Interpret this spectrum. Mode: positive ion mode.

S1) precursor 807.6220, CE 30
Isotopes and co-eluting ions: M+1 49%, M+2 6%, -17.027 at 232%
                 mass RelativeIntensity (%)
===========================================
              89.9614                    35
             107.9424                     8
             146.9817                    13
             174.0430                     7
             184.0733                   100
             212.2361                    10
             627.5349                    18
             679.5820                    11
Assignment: Probably PS O-37:1, C43H84NO9P, as [M+NH4]+. This scan alone may not settle the call. (p = 0.77). It comes off at 900 s.
Peak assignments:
  212.2361: C14H30N+
  184.0733: C5H15NO4P+

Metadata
MS platform: Thermo Orbitrap ID-X Tribrid
Run type: pooled QC
Method: positive mode lipidomics, C18
Sample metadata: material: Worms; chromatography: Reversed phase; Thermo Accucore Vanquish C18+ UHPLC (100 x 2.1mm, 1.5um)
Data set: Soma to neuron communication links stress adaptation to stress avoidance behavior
